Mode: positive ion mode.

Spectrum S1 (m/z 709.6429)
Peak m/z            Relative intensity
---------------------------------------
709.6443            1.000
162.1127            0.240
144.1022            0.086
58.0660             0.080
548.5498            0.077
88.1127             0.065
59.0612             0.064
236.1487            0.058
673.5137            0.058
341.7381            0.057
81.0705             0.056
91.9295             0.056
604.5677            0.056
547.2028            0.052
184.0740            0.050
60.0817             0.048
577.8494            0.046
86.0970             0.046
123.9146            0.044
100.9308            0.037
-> Low-mass fragments fit 88.1127 C5H14N+, 86.0970 C5H12N+, 81.0705 C6H9+, 60.0817 C3H10N+, 59.0612 C2H7N2+, 58.0660 C3H8N+. RT = 748 s

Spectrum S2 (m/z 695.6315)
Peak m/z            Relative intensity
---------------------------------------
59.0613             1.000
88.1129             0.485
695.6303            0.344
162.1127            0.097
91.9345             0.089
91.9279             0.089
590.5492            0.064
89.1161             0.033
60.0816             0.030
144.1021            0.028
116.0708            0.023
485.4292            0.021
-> Ion formula probably C42H83N2O5+. This scan alone may not settle the call. RT = 742 s.
Annotated peaks: 59.0613 C2H7N2+ | 88.1129 C5H14N+ | 162.1127 C7H16NO3+ | 695.6303 C42H83N2O5+ precursor

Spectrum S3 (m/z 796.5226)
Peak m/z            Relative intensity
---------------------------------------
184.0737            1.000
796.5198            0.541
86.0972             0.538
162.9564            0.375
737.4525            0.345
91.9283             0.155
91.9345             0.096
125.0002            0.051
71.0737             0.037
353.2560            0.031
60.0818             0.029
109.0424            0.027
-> Precursor loses C3H9N to 737.4525. Low-mass fragments fit 86.0972 C5H12N+. RT = 748 s

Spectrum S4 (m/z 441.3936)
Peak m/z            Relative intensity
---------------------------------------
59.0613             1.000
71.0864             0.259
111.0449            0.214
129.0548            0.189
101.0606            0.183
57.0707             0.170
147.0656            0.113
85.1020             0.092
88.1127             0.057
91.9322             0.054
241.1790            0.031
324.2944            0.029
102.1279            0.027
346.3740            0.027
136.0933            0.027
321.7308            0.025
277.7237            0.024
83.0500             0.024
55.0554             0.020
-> Ion C27H53O4+, likely [M+H]+ of C27H52O4; structure open. RT = 750 s.
Annotated peaks: 57.0707 C4H9+ | 71.0864 C5H11+ | 85.1020 C6H13+ | 101.0606 C5H9O2+ | 111.0449 C6H7O2+ | 129.0548 C6H9O3+ | 147.0656 C6H11O4+
Possible structures for C27H52O4 [M+H]+ (probability): 14% CCCCCCCCCCCCCOC(=O)CCCCC(=O)OCCCCCCCC (in silico) | 86% something else

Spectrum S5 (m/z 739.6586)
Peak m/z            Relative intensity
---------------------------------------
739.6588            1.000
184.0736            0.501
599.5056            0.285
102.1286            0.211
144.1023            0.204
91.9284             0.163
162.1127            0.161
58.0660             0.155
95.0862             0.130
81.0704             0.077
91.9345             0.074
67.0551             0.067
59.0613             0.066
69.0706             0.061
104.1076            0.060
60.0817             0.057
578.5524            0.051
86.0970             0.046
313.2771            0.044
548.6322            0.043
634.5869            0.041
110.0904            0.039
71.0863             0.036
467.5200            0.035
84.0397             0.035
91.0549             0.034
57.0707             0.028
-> Low-mass fragments fit 104.1076 C5H14NO+, 102.1286 C6H16N+, 95.0862 C7H11+, 91.0549 C7H7+, 86.0970 C5H12N+, 81.0704 C6H9+, 71.0863 C5H11+, 69.0706 C5H9+, 67.0551 C5H7+, 60.0817 C3H10N+, 59.0613 C2H7N2+, 58.0660 C3H8N+, 57.0707 C4H9+. RT = 746 s

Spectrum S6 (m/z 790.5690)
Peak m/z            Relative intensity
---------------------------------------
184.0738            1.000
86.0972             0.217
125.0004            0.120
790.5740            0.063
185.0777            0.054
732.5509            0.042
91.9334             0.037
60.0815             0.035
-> Ion formula probably C44H82NNaO7P+. Another ion of the same compound would help confirm this. RT = 748 s.
Annotated peaks: 86.0972 C5H12N+ | 790.5740 C44H82NNaO7P+ precursor

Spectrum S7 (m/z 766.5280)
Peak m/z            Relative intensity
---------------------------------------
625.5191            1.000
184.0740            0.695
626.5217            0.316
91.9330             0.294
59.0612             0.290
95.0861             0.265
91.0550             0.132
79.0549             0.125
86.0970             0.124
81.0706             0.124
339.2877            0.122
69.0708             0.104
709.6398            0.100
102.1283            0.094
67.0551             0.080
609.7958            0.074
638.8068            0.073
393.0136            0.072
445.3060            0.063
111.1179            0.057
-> Ion formula probably C43H75NO8P+. The selected precursor is its M+2 isotope peak. RT = 752 s

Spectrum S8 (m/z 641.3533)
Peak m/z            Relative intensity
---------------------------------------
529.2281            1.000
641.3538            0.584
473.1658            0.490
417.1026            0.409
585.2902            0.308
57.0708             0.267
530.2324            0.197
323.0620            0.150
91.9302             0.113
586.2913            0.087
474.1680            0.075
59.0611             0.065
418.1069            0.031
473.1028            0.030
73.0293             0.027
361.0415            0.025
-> Precursor loses C4H8 to 585.2902. Low-mass fragments fit 59.0611 C2H7N2+, 57.0708 C4H9+. RT = 746 s

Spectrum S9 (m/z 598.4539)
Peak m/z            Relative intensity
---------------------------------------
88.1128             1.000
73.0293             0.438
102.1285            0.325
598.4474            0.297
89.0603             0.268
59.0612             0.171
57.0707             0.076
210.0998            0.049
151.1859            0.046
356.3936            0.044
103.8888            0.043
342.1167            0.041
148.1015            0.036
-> Low-mass fragments fit 102.1285 C6H16N+, 89.0603 C4H9O2+, 88.1128 C5H14N+, 73.0293 C3H5O2+, 59.0612 C2H7N2+, 57.0707 C4H9+. RT = 738 s

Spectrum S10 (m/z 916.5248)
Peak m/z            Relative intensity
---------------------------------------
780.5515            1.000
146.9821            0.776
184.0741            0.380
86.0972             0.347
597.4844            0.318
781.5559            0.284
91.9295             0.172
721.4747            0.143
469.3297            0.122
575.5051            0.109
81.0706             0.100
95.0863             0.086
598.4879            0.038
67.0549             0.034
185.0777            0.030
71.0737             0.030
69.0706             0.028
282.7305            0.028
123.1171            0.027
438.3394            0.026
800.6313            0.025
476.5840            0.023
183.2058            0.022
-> Low-mass fragments fit 95.0863 C7H11+, 86.0972 C5H12N+, 81.0706 C6H9+. RT = 747 s

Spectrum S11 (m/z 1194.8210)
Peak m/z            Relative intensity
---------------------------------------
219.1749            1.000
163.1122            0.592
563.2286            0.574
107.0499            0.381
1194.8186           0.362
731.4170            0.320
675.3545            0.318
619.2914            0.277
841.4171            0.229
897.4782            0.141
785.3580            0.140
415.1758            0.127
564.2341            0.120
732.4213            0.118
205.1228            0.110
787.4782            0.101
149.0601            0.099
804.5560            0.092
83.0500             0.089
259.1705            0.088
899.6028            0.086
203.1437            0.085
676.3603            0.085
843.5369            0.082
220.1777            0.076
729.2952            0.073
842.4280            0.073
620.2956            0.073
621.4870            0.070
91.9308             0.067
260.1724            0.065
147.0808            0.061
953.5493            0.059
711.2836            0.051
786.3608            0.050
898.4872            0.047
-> [M+NH4]+ of C73H108O12, probably Antioxidant 1010, CC(C)(C)c1cc(CCC(=O)OCC(COC(=O)CCc2cc(C(C)(C)C)c(O)c(C(C)(C)C)c2)(COC(=O)CCc2cc(C(C)(C)C)c(O)c(C(C)(C)C)c2)COC(=O)CCc2cc(C(C)(C)C)c(O)c(C(C)(C)C)c2)cc(C(C)(C)C)c1O. Another ion of the same compound would help confirm this. RT = 740 s.
Annotated peaks: 83.0500 C5H7O+ | 107.0499 C7H7O+ hydroxybenzyl | 147.0808 C10H11O+ | 149.0601 C9H9O2+ | 163.1122 C11H15O+ | 203.1437 C14H19O+ | 205.1228 C13H17O2+ | 219.1749 C15H23O+ | 259.1705 C17H23O2+ | 415.1758 C23H27O7+ | 675.3545 C40H51O9+ | 729.2952 C41H45O12+ | 731.4170 C44H59O9+ | 785.3580 C45H53O12+ | 787.4782 C48H67O9+ | 841.4171 C49H61O12+ | 897.4782 C53H69O12+ | 953.5493 C57H77O12+ | 1194.8186 C73H112NO12+ precursor

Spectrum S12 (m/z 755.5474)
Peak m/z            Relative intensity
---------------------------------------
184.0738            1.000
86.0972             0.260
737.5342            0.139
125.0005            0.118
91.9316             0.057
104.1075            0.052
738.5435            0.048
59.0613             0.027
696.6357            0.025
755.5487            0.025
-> Low-mass fragments fit 104.1075 C5H14NO+, 86.0972 C5H12N+. RT = 753 s

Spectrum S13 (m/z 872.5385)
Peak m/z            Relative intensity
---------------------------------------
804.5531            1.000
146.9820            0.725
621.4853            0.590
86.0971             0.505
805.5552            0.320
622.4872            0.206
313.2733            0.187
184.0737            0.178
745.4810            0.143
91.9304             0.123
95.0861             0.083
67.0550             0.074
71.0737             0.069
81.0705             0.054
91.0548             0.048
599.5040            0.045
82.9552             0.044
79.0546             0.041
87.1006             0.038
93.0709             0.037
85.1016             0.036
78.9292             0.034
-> Low-mass fragments fit 95.0861 C7H11+, 86.0971 C5H12N+, 81.0705 C6H9+, 67.0550 C5H7+. RT = 738 s

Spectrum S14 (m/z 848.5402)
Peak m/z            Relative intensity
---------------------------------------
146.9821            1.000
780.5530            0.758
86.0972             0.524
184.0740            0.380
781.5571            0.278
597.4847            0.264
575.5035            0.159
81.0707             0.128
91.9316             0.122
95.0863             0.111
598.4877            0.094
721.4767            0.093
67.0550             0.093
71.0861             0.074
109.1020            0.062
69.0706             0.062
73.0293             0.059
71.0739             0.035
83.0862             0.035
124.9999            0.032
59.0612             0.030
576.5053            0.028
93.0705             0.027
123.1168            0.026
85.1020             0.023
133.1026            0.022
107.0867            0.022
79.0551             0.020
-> Ion formula probably C45H80NNaO10P+. Another ion of the same compound would help confirm this. RT = 745 s.
Annotated peaks: 67.0550 C5H7+ | 69.0706 C5H9+ | 71.0861 C5H11+ | 73.0293 C3H5O2+ | 81.0707 C6H9+ | 86.0972 C5H12N+ | 95.0863 C7H11+ | 109.1020 C8H13+ | 146.9821 C2H5NaO4P+

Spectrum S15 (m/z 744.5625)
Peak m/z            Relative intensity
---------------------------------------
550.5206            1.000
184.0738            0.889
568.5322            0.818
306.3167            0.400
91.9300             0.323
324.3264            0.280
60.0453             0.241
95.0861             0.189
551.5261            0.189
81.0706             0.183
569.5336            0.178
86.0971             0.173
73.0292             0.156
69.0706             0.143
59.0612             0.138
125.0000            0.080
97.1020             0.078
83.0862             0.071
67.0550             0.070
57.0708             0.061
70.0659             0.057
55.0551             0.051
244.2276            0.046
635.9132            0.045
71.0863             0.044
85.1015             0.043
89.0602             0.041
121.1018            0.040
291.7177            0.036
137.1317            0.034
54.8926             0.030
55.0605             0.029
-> Precursor loses C6H8O6 to 568.5322. Low-mass fragments fit 97.1020 C7H13+, 95.0861 C7H11+, 86.0971 C5H12N+, 83.0862 C6H11+, 81.0706 C6H9+, 73.0292 C3H5O2+, 70.0659 C4H8N+, 69.0706 C5H9+, 67.0550 C5H7+, 60.0453 C2H6NO+, 59.0612 C2H7N2+, 57.0708 C4H9+, 55.0551 C4H7+. RT = 746 s

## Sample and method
Sample origin: Homo sapiens
Mass spectrometer: Q-Exactive
Preparation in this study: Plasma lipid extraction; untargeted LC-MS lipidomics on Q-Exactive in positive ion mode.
Method: positive mode LC-MS, Q-Exactive
Material: plasma
Clinical group: normal control
Study: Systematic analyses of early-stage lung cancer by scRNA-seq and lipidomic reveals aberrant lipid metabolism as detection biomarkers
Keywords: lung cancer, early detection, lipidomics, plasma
